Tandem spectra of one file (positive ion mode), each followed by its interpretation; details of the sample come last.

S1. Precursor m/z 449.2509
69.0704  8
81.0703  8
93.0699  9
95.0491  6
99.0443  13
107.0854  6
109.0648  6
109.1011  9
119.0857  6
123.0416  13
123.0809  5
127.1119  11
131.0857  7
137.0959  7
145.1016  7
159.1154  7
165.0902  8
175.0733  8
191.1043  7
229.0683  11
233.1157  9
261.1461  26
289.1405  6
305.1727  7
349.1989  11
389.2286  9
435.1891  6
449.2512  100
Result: Best ion formula, uncertain: C23H38NaO7+. Estimated probability 0.74. tR 4.2 min.
Annotated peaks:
  449.2512 = C23H38NaO7+ precursor
  349.1989 = C18H30NaO5+ loss of C5H8O2
  305.1727 = C16H26NaO4+ loss of C7H12O3
  289.1405 = C15H22NaO4+ loss of C8H16O3
  261.1461 = C14H22NaO3+ loss of C9H16O4
  233.1157 = C12H18NaO3+
  229.0683 = C8H14NaO6+
  191.1043 = C10H16NaO2+
  175.0733 = C9H12NaO2+
  165.0902 = C10H13O2+
  145.1016 = C11H13+
  137.0959 = C9H13O+
  131.0857 = C10H11+
  127.1119 = C8H15O+
  123.0809 = C8H11O+
  123.0416 = C5H8NaO2+
  119.0857 = C9H11+
  109.1011 = C8H13+
  109.0648 = C7H9O+
  107.0854 = C8H11+
  99.0443 = C5H7O2+
  95.0491 = C6H7O+
  93.0699 = C7H9+
  81.0703 = C6H9+
  69.0704 = C5H9+

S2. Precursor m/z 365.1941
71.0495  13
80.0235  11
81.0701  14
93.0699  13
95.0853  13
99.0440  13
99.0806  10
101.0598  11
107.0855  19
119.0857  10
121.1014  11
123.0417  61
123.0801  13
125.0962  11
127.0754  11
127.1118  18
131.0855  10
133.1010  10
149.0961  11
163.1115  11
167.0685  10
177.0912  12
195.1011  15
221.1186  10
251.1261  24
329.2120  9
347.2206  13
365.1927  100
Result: Fragments with one fitting formula: 163.1115 C11H15O+, 149.0961 C10H13O+, 133.1010 C10H13+, 131.0855 C10H11+, 127.1118 C8H15O+, 127.0754 C7H11O2+, 125.0962 C8H13O+, 123.0801 C8H11O+, 121.1014 C9H13+, 119.0857 C9H11+, 107.0855 C8H11+, 101.0598 C5H9O2+, 99.0806 C6H11O+, 99.0440 C5H7O2+, 95.0853 C7H11+, 93.0699 C7H9+, 81.0701 C6H9+, 71.0495 C4H7O+. Candidate ion formulas, none certain: C18H30NaO6+, score 0.16. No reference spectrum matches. tR 4.2 min.

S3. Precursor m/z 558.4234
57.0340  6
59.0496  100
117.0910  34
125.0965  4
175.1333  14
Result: Likely PPG (9), CC(O)COC(C)COC(C)COC(C)COC(C)COC(C)COC(C)COC(C)COC(C)CO (C27H56O10, [M+NH4]+). Likely class: Organooxygen compounds. Estimated probability 0.89. tR 4.3 min.
Ranked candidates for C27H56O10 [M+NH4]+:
  PPG (9), CC(O)COC(C)COC(C)COC(C)COC(C)COC(C)COC(C)COC(C)COC(C)CO, p=89%
  none of these, p=11%
Annotated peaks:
  175.1333 = C9H19O3+
  125.0965 = C8H13O+
  117.0910 = C6H13O2+
  59.0496 = C3H7O+
  57.0340 = C3H5O+

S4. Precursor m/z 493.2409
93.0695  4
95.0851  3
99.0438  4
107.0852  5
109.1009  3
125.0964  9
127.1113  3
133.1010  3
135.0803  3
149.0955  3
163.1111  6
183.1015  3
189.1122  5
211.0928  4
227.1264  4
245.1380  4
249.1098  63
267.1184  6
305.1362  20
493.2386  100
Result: Ion C24H38NaO9+, likely [M+Na]+ of C24H38O9; structure open. Estimated probability 0.83. tR 4.3 min.
Annotated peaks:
  493.2386 = C24H38NaO9+ precursor
  305.1362 = C15H22NaO5+ loss of C9H16O4
  249.1098 = C12H18NaO4+
  245.1380 = C12H21O5+
  189.1122 = C9H17O4+
  183.1015 = C10H15O3+
  163.1111 = C11H15O+
  149.0955 = C10H13O+
  135.0803 = C9H11O+
  133.1010 = C10H13+
  127.1113 = C8H15O+
  125.0964 = C8H13O+
  109.1009 = C8H13+
  107.0852 = C8H11+
  99.0438 = C5H7O2+
  95.0851 = C7H11+
  93.0695 = C7H9+

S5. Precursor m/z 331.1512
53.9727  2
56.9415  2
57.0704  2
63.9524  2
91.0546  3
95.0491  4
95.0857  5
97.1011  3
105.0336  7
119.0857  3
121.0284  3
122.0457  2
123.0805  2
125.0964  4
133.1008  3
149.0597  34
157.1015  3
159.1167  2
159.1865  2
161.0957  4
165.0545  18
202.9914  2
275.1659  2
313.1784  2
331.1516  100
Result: Best ion formula, uncertain: C17H24NaO5+. A better scan would help confirm this. Estimated probability 0.81. tR 4.3 min.
Annotated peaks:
  331.1516 = C17H24NaO5+ precursor
  165.0545 = C9H9O3+ loss of C8H15NaO2
  161.0957 = C11H13O+ loss of C6H11NaO4
  159.1167 = C12H15+ loss of C5H9NaO5
  157.1015 = C12H13+ loss of C5H11NaO5
  149.0597 = C9H9O2+ loss of C8H15NaO3
  133.1008 = C10H13+ loss of C7H11NaO5
  125.0964 = C8H13O+
  123.0805 = C8H11O+
  121.0284 = C7H5O2+
  119.0857 = C9H11+
  105.0336 = C7H5O+
  97.1011 = C7H13+
  95.0857 = C7H11+
  95.0491 = C6H7O+
  91.0546 = C7H7+
  57.0704 = C4H9+

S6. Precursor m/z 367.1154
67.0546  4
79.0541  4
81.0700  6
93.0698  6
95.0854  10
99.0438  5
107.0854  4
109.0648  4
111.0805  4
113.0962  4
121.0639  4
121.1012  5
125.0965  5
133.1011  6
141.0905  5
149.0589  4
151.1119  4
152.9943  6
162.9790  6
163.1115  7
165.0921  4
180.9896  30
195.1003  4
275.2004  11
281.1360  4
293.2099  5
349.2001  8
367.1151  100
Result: Best ion formula, uncertain: C19H20NaO6+. A better scan would help confirm this. Estimated probability 0.74. tR 4.3 min.
Annotated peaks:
  367.1151 = C19H20NaO6+ precursor
  163.1115 = C11H15O+
  151.1119 = C10H15O+
  149.0589 = C9H9O2+
  141.0905 = C8H13O2+
  133.1011 = C10H13+
  125.0965 = C8H13O+
  121.1012 = C9H13+
  121.0639 = C8H9O+
  113.0962 = C7H13O+
  111.0805 = C7H11O+
  109.0648 = C7H9O+
  107.0854 = C8H11+
  99.0438 = C5H7O2+
  95.0854 = C7H11+
  93.0698 = C7H9+
  81.0700 = C6H9+
  79.0541 = C6H7+
  67.0546 = C5H7+

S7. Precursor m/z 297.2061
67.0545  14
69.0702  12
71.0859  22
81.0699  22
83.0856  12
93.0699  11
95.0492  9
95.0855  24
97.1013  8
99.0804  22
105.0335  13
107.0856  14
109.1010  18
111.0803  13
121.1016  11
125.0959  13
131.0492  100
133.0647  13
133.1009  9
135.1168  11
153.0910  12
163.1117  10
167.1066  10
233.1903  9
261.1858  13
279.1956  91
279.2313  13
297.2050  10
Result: Best ion formula, uncertain: C17H29O4+. Estimated probability 0.81. tR 4.3 min.
Annotated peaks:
  297.2050 = C17H29O4+ precursor
  279.1956 = C17H27O3+ loss of H2O
  261.1858 = C17H25O2+ loss of 2 H2O
  233.1903 = C16H25O+ loss of CH2O2 + H2O
  167.1066 = C10H15O2+ loss of C7H14O2
  163.1117 = C11H15O+ loss of C6H14O3
  153.0910 = C9H13O2+ loss of C8H16O2
  135.1168 = C10H15+ loss of C7H14O4
  133.1009 = C10H13+ loss of C7H16O4
  133.0647 = C9H9O+ loss of C8H20O3
  131.0492 = C9H7O+ loss of C8H22O3
  125.0959 = C8H13O+ loss of C9H16O3
  121.1016 = C9H13+ loss of C8H16O4
  111.0803 = C7H11O+ loss of C10H18O3
  109.1010 = C8H13+ loss of C9H16O4
  107.0856 = C8H11+ loss of C9H18O4
  105.0335 = C7H5O+ loss of C10H24O3
  99.0804 = C6H11O+ loss of C11H18O3
  97.1013 = C7H13+
  95.0855 = C7H11+
  95.0492 = C6H7O+
  93.0699 = C7H9+
  83.0856 = C6H11+
  81.0699 = C6H9+
  71.0859 = C5H11+
  69.0702 = C5H9+
  67.0545 = C5H7+

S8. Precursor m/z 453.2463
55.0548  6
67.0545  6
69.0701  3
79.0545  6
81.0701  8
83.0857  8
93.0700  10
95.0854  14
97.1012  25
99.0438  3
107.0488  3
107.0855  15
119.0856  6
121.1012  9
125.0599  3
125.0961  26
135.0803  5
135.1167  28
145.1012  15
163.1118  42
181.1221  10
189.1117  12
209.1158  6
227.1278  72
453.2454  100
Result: The ion at 227.1278 would be the monomer if this is a proton-bound dimer. Fragments with one fitting formula: 163.1118 C11H15O+, 145.1012 C11H13+, 135.1167 C10H15+, 135.0803 C9H11O+, 125.0961 C8H13O+, 121.1012 C9H13+, 119.0856 C9H11+, 107.0855 C8H11+, 97.1012 C7H13+, 95.0854 C7H11+, 93.0700 C7H9+, 83.0857 C6H11+, 81.0701 C6H9+, 79.0545 C6H7+, 67.0545 C5H7+. Formula: undetermined. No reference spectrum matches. tR 4.3 min.

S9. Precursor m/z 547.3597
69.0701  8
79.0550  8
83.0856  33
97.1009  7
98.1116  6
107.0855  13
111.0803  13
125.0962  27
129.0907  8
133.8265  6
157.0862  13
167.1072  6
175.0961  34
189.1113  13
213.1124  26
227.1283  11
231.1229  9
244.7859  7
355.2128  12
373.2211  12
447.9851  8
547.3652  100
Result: Fragments with one fitting formula: 157.0862 C8H13O3+, 129.0907 C7H13O2+, 125.0962 C8H13O+, 111.0803 C7H11O+, 107.0855 C8H11+, 97.1009 C7H13+, 83.0856 C6H11+, 69.0701 C5H9+. Formula: undetermined. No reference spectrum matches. tR 4.3 min.

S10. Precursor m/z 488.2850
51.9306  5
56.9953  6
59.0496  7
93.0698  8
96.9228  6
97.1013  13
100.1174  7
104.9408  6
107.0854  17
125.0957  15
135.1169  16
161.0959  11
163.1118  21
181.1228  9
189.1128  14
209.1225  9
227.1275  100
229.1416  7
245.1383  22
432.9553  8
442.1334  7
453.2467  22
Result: Best ion formula, uncertain: C24H42NO9+. Estimated probability 0.63. tR 4.3 min.
Annotated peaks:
  245.1383 = C12H21O5+
  227.1275 = C12H19O4+
  189.1128 = C9H17O4+
  181.1228 = C11H17O2+
  163.1118 = C11H15O+
  161.0959 = C11H13O+
  135.1169 = C10H15+
  125.0957 = C8H13O+
  107.0854 = C8H11+
  97.1013 = C7H13+
  93.0698 = C7H9+
  59.0496 = C3H7O+

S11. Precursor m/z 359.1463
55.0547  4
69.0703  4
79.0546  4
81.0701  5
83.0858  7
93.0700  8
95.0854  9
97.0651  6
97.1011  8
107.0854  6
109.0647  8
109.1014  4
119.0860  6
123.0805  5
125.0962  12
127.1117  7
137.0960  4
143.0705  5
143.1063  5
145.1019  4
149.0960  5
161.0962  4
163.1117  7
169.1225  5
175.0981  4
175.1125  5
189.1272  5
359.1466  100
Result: Best ion formula, uncertain: C18H24NaO6+. Estimated probability 0.57. tR 4.4 min.
Annotated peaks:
  359.1466 = C18H24NaO6+ precursor
  189.1272 = C13H17O+ loss of C5H7NaO5
  175.1125 = C12H15O+ loss of C6H9NaO5
  169.1225 = C10H17O2+ loss of C8H7NaO4
  163.1117 = C11H15O+ loss of C7H9NaO5
  161.0962 = C11H13O+ loss of C7H11NaO5
  149.0960 = C10H13O+
  145.1019 = C11H13+
  143.1063 = C8H15O2+
  143.0705 = C7H11O3+
  137.0960 = C9H13O+
  127.1117 = C8H15O+
  125.0962 = C8H13O+
  123.0805 = C8H11O+
  119.0860 = C9H11+
  109.1014 = C8H13+
  109.0647 = C7H9O+
  107.0854 = C8H11+
  97.1011 = C7H13+
  97.0651 = C6H9O+
  95.0854 = C7H11+
  93.0700 = C7H9+
  83.0858 = C6H11+
  81.0701 = C6H9+
  79.0546 = C6H7+
  69.0703 = C5H9+
  55.0547 = C4H7+

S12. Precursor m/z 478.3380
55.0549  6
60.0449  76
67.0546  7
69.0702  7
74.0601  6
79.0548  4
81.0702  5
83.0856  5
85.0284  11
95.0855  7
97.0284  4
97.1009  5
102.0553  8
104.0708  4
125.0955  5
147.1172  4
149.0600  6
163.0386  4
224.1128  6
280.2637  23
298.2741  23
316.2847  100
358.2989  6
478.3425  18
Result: Tentatively the lipid HexCer 18:0;O2 (C24H47NO8, [M+H]+). Estimated probability 0.60. tR 4.4 min.
Annotated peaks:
  478.3425 = C24H48NO8+ precursor
  316.2847 = C18H38NO3+ loss of C6H10O5
  298.2741 = C18H36NO2+ loss of C6H12O6
  280.2637 = C18H34NO+ loss of C6H14O7
  224.1128 = C8H18NO6+
  163.0386 = C9H7O3+
  149.0600 = C9H9O2+
  147.1172 = C11H15+
  125.0955 = C8H13O+
  104.0708 = C4H10NO2+
  102.0553 = C4H8NO2+
  97.1009 = C7H13+
  97.0284 = C5H5O2+
  95.0855 = C7H11+
  85.0284 = C4H5O2+
  83.0856 = C6H11+
  81.0702 = C6H9+
  79.0548 = C6H7+
  74.0601 = C3H8NO+
  69.0702 = C5H9+
  67.0546 = C5H7+
  60.0449 = C2H6NO+
  55.0549 = C4H7+

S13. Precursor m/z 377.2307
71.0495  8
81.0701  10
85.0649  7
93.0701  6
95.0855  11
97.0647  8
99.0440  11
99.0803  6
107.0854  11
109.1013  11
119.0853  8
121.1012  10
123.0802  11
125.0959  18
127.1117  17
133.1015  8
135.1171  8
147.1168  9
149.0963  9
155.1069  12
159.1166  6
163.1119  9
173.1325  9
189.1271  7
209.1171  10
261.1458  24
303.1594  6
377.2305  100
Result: Best ion formula, uncertain: C22H33O5+. Estimated probability 0.84. tR 4.4 min.
Annotated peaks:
  377.2305 = C22H33O5+ precursor
  303.1594 = C18H23O4+ loss of C4H10O
  209.1171 = C12H17O3+ loss of C10H16O2
  189.1271 = C13H17O+ loss of C9H16O4
  173.1325 = C13H17+
  163.1119 = C11H15O+
  159.1166 = C12H15+
  155.1069 = C9H15O2+
  149.0963 = C10H13O+
  147.1168 = C11H15+
  135.1171 = C10H15+
  133.1015 = C10H13+
  127.1117 = C8H15O+
  125.0959 = C8H13O+
  123.0802 = C8H11O+
  121.1012 = C9H13+
  119.0853 = C9H11+
  109.1013 = C8H13+
  107.0854 = C8H11+
  99.0803 = C6H11O+
  99.0440 = C5H7O2+
  97.0647 = C6H9O+
  95.0855 = C7H11+
  93.0701 = C7H9+
  85.0649 = C5H9O+
  81.0701 = C6H9+
  71.0495 = C4H7O+

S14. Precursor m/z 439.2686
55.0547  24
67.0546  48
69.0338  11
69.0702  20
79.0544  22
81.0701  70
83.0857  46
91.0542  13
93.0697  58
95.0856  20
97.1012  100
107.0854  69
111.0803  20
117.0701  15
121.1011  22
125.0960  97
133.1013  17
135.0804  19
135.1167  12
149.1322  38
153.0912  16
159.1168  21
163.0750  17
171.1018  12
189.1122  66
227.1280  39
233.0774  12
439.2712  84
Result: Best ion formula, uncertain: C24H39O7+. Estimated probability 0.74. tR 4.4 min.
Annotated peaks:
  439.2712 = C24H39O7+ precursor
  227.1280 = C12H19O4+
  189.1122 = C9H17O4+
  171.1018 = C9H15O3+
  163.0750 = C10H11O2+
  159.1168 = C12H15+
  153.0912 = C9H13O2+
  149.1322 = C11H17+
  135.1167 = C10H15+
  135.0804 = C9H11O+
  133.1013 = C10H13+
  125.0960 = C8H13O+
  121.1011 = C9H13+
  117.0701 = C9H9+
  111.0803 = C7H11O+
  107.0854 = C8H11+
  97.1012 = C7H13+
  95.0856 = C7H11+
  93.0697 = C7H9+
  91.0542 = C7H7+
  83.0857 = C6H11+
  81.0701 = C6H9+
  79.0544 = C6H7+
  69.0702 = C5H9+
  69.0338 = C4H5O+
  67.0546 = C5H7+
  55.0547 = C4H7+

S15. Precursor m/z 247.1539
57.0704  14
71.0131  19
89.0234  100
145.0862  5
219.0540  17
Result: Tentatively dibutyl (s)-malate, CCCCOC(=O)CC(O)C(=O)OCCCC (C12H22O5, [M+H]+). Likely class: Hydroxy acids and derivatives. Estimated probability 0.56. tR 4.4 min.
Ranked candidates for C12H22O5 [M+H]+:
  dibutyl (s)-malate, CCCCOC(=O)CC(O)C(=O)OCCCC, p=56%
  none of these, p=44%
Annotated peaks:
  145.0862 = C7H13O3+ loss of C5H10O2
  89.0234 = C3H5O3+ loss of C9H18O2
  71.0131 = C3H3O2+ loss of C9H20O3
  57.0704 = C4H9+ loss of C8H14O5

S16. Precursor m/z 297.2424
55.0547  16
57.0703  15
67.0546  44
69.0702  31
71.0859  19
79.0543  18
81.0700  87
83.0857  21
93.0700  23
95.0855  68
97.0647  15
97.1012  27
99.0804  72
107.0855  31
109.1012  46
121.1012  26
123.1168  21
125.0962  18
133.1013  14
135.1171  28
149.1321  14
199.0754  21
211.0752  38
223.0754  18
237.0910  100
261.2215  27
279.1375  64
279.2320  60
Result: Composition C18H33O3+; not identified further. Estimated probability 1.00. tR 4.4 min.
Annotated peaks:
  279.2320 = C18H31O2+ loss of H2O
  261.2215 = C18H29O+ loss of 2 H2O
  149.1321 = C11H17+ loss of C7H16O3
  135.1171 = C10H15+ loss of C8H18O3
  133.1013 = C10H13+ loss of C8H20O3
  125.0962 = C8H13O+ loss of C10H20O2
  123.1168 = C9H15+ loss of C9H18O3
  121.1012 = C9H13+ loss of C9H20O3
  109.1012 = C8H13+ loss of C10H20O3
  107.0855 = C8H11+ loss of C10H22O3
  99.0804 = C6H11O+ loss of C12H22O2
  97.1012 = C7H13+
  97.0647 = C6H9O+
  95.0855 = C7H11+
  93.0700 = C7H9+
  83.0857 = C6H11+
  81.0700 = C6H9+
  79.0543 = C6H7+
  71.0859 = C5H11+
  69.0702 = C5H9+
  67.0546 = C5H7+
  57.0703 = C4H9+
  55.0547 = C4H7+

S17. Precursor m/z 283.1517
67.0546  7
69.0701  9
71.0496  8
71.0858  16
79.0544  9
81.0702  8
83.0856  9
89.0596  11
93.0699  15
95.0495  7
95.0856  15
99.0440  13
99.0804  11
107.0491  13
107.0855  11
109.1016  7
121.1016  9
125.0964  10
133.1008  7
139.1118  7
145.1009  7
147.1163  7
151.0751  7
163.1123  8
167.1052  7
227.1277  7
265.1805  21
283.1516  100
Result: Best ion formula, uncertain: C13H24NaO5+. Another ion of the same compound would help confirm this. Estimated probability 0.74. tR 4.4 min.
Annotated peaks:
  283.1516 = C13H24NaO5+ precursor
  227.1277 = C12H19O4+ loss of CH5NaO
  167.1052 = C8H16NaO2+ loss of C5H8O3
  163.1123 = C11H15O+ loss of C2H9NaO4
  151.0751 = C9H11O2+ loss of C4H13NaO3
  147.1163 = C11H15+ loss of C2H9NaO5
  145.1009 = C11H13+ loss of C2H11NaO5
  139.1118 = C9H15O+ loss of C4H9NaO4
  133.1008 = C10H13+ loss of C3H11NaO5
  125.0964 = C8H13O+ loss of C5H11NaO4
  121.1016 = C9H13+ loss of C4H11NaO5
  109.1016 = C8H13+ loss of C5H11NaO5
  107.0855 = C8H11+ loss of C5H13NaO5
  107.0491 = C7H7O+ loss of C6H17NaO4
  99.0804 = C6H11O+ loss of C7H13NaO4
  99.0440 = C5H7O2+ loss of C8H17NaO3
  95.0856 = C7H11+ loss of C6H13NaO5
  95.0495 = C6H7O+ loss of C7H17NaO4
  93.0699 = C7H9+ loss of C6H15NaO5
  89.0596 = C4H9O2+ loss of C9H15NaO3
  83.0856 = C6H11+
  81.0702 = C6H9+
  79.0544 = C6H7+
  71.0858 = C5H11+
  71.0496 = C4H7O+
  69.0701 = C5H9+
  67.0546 = C5H7+

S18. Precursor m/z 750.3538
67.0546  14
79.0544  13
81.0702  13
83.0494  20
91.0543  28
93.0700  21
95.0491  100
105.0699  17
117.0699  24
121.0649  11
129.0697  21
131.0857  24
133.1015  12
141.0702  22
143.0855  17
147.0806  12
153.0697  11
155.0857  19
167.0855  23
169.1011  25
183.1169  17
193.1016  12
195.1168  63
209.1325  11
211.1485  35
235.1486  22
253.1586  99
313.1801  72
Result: Ion C34H56NO17+, likely [M+NH4]+ of C34H52O17; structure open. Estimated probability 0.75. tR 4.4 min.
Annotated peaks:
  313.1801 = C20H25O3+
  253.1586 = C18H21O+
  235.1486 = C18H19+
  211.1485 = C16H19+
  209.1325 = C16H17+
  195.1168 = C15H15+
  193.1016 = C15H13+
  183.1169 = C14H15+
  169.1011 = C13H13+
  167.0855 = C13H11+
  155.0857 = C12H11+
  153.0697 = C12H9+
  147.0806 = C10H11O+
  143.0855 = C11H11+
  141.0702 = C11H9+
  133.1015 = C10H13+
  131.0857 = C10H11+
  129.0697 = C10H9+
  121.0649 = C8H9O+
  117.0699 = C9H9+
  105.0699 = C8H9+
  95.0491 = C6H7O+
  93.0700 = C7H9+
  91.0543 = C7H7+
  83.0494 = C5H7O+
  81.0702 = C6H9+
  79.0544 = C6H7+
  67.0546 = C5H7+

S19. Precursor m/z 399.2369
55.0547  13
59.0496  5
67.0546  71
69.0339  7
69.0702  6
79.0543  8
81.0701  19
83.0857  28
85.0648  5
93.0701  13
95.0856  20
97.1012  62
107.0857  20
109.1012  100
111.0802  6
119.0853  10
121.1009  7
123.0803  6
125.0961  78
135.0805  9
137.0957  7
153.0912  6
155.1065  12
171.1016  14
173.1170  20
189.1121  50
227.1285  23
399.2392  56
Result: Ion C21H35O7+, likely [M+H]+ of C21H34O7; structure open. Estimated probability 0.72. tR 4.4 min.
Annotated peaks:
  399.2392 = C21H35O7+ precursor
  227.1285 = C12H19O4+ loss of C9H16O3
  189.1121 = C9H17O4+
  173.1170 = C9H17O3+
  171.1016 = C9H15O3+
  155.1065 = C9H15O2+
  153.0912 = C9H13O2+
  137.0957 = C9H13O+
  135.0805 = C9H11O+
  125.0961 = C8H13O+
  123.0803 = C8H11O+
  121.1009 = C9H13+
  119.0853 = C9H11+
  111.0802 = C7H11O+
  109.1012 = C8H13+
  107.0857 = C8H11+
  97.1012 = C7H13+
  95.0856 = C7H11+
  93.0701 = C7H9+
  85.0648 = C5H9O+
  83.0857 = C6H11+
  81.0701 = C6H9+
  79.0543 = C6H7+
  69.0702 = C5H9+
  69.0339 = C4H5O+
  67.0546 = C5H7+
  59.0496 = C3H7O+
  55.0547 = C4H7+

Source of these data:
Organism or sample type: Homo sapiens
Acquired on: Q Exactive
Preparation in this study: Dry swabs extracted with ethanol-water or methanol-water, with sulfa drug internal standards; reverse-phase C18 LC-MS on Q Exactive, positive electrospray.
Sample metadata: method: C18 reverse phase, positive ESI, Q Exactive; clinical group: Staphylococcus aureus device infection; treatment: bacteriophage therapy with antibiotics; time: day 31; extract: ethanol-water (1:1); material: nasal cavity swab
Title: Bacteriophage
Keywords: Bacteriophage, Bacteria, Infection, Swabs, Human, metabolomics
